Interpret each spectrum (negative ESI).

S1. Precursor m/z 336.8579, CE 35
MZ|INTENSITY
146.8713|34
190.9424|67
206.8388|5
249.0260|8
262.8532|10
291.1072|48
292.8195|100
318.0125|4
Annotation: Likely inorganic or metal-containing ion. Confidence 0.65. tR 8.7 min.

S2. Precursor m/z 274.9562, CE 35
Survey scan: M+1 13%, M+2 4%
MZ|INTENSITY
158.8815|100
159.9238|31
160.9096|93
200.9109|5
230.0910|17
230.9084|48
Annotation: Likely inorganic or metal-containing ion. Confidence 0.65. tR 9.3 min.

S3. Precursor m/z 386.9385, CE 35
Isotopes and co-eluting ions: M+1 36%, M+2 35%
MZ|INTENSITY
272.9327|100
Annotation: Likely inorganic or metal-containing ion. Confidence 0.80. tR 9.2 min.

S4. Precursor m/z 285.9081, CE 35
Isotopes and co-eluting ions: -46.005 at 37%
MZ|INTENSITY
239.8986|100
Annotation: Likely inorganic or metal-containing ion. Confidence 0.65. tR 8.7 min.

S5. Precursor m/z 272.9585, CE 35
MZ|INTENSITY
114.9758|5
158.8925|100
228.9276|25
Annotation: Likely inorganic or metal-containing ion. Confidence 0.80. tR 9.2 min.

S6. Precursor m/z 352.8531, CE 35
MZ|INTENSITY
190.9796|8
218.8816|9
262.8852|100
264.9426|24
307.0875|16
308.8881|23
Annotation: Likely inorganic or metal-containing ion. Confidence 0.80. tR 9.1 min.

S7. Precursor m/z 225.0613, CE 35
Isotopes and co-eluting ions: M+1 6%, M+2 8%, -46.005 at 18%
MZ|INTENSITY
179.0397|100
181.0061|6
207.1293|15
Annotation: Best ion formula, uncertain: C7H13O8-. This ion alone may not settle the call. Much of the strong signal is not assigned to this ion. tR 9.1 min.

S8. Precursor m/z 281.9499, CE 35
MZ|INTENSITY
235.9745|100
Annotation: Likely inorganic or metal-containing ion. Confidence 0.65. tR 8.7 min.

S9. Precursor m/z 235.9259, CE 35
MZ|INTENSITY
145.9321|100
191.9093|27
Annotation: Likely inorganic or metal-containing ion. Confidence 0.80. tR 9.1 min.

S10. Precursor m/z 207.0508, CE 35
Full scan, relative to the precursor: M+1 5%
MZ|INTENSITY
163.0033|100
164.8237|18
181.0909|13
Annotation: Best ion formula, uncertain: C7H11O7-. A better scan would help confirm this. Much of the strong signal is not assigned to this ion. tR 8.8 min.

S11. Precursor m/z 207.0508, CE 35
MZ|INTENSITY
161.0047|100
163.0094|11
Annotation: Best ion formula, uncertain: C7H11O7-. Much of the strong signal is not assigned to this ion. The spectrum may be mixed. tR 8.9 min.

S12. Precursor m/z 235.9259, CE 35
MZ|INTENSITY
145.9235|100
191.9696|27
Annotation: Likely inorganic or metal-containing ion. Confidence 0.65. tR 9.1 min.

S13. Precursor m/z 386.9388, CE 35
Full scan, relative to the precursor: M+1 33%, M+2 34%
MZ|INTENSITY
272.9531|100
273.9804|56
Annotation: Likely inorganic or metal-containing ion. A better scan would help confirm this. Confidence 0.78. tR 9.3 min.

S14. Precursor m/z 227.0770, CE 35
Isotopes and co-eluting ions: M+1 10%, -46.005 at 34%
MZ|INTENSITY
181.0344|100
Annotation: Best ion formula, uncertain: C7H15O8-. This ion alone may not settle the call. tR 8.9 min.

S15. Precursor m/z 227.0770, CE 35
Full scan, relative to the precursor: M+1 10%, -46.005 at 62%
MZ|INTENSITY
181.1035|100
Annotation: Best ion formula, uncertain: C7H15O8-. This ion alone may not settle the call. Much of the strong signal is not assigned to this ion. tR 8.9 min.

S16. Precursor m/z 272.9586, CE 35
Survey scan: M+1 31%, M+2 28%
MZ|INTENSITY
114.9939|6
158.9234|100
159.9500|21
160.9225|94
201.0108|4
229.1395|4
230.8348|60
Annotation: Likely inorganic or metal-containing ion. Confidence 0.65. tR 9.2 min.

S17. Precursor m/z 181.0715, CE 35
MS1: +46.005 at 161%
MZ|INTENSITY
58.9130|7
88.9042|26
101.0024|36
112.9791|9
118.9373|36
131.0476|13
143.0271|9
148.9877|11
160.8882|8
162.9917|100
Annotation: Best ion formula, uncertain: C6H13O6-. Much of the strong signal is not assigned to this ion. tR 8.9 min.

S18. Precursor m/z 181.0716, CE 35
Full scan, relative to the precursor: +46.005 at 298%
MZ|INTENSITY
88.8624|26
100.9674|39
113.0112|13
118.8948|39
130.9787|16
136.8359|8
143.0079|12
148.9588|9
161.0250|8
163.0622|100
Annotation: [M-H]- of C6H14O6; a weak lead is Mannitol, OCC(O)C(O)C(O)C(O)CO or something close to it. Much of the strong signal is not assigned to this ion. tR 8.9 min.

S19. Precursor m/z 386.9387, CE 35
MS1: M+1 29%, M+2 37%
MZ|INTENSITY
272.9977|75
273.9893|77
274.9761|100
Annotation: Likely inorganic or metal-containing ion. A better scan would help confirm this. Confidence 0.78. tR 9.3 min.

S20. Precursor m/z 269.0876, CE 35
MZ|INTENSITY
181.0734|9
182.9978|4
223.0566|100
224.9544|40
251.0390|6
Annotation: Best ion formula, uncertain: C9H17O9-. This ion alone may not settle the call. Much of the strong signal is not assigned to this ion. tR 8.7 min.

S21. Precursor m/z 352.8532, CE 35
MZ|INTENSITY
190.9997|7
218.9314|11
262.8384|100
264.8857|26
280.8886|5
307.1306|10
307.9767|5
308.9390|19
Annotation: Likely inorganic or metal-containing ion. Confidence 0.80. tR 9.1 min.

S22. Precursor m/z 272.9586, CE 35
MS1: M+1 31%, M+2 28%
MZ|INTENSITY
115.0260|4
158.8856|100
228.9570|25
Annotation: Likely inorganic or metal-containing ion. Confidence 0.80. tR 9.2 min.

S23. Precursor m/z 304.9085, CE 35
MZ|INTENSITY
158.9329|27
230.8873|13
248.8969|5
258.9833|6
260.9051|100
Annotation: Likely inorganic or metal-containing ion. Confidence 0.65. tR 9.2 min.

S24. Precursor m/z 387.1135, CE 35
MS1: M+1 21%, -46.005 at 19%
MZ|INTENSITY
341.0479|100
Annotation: Formula candidates: C18H19N4O4S- 0.24. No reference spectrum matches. tR 9.1 min.

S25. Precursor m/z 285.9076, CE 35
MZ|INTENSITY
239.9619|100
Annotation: Likely inorganic or metal-containing ion. Confidence 0.65. tR 8.8 min.

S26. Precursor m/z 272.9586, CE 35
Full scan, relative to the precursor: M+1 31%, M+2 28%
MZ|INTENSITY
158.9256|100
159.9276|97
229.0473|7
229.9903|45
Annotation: Likely inorganic or metal-containing ion. A better scan would help confirm this. Confidence 0.78. tR 9.2 min.

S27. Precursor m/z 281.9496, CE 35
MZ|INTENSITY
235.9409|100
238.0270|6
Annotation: Likely inorganic or metal-containing ion. Confidence 0.65. tR 8.6 min.

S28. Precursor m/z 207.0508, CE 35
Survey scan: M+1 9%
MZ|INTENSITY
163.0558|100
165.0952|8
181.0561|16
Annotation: Composition C7H11O7-; not identified further. A better scan would help confirm this. Much of the strong signal is not assigned to this ion. tR 8.7 min.

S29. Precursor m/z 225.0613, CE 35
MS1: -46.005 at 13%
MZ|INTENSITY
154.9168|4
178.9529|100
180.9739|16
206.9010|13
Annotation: Composition C7H13O8-; not identified further. A better scan would help confirm this. Much of the strong signal is not assigned to this ion. tR 9.0 min.

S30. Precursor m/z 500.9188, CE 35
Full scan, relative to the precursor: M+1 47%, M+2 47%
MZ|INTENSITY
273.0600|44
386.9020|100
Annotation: Likely inorganic or metal-containing ion. A better scan would help confirm this. Confidence 0.78. tR 9.3 min.

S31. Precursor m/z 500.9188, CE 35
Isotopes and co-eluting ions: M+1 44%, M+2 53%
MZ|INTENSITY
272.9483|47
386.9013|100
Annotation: Likely inorganic or metal-containing ion. Confidence 0.65. tR 9.3 min.

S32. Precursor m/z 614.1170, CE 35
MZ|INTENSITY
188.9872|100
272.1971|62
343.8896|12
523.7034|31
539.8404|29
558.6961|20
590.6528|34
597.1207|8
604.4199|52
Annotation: Likely inorganic or metal-containing ion. Confidence 0.65. tR 8.8 min.

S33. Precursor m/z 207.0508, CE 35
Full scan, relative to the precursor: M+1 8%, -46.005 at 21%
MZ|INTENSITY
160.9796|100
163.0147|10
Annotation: Best ion formula, uncertain: C7H11O7-. A better scan would help confirm this. Much of the strong signal is not assigned to this ion. tR 9.0 min.

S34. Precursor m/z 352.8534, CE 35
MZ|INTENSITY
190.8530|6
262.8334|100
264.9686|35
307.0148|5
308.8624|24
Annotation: Likely inorganic or metal-containing ion. Confidence 0.65. tR 8.5 min.

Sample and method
Listed for the study as a whole: Petroselinum crispum, blank sample
Acquired on: LTQ-FT (Thermo Fisher Scientific)
Sample: tissue: root; cultivar: Paramount; organism: Petroselinum crispum; treatment: cultivation shelf grown, 34S labeled
Study: LC-MS analysis of parsley
Repository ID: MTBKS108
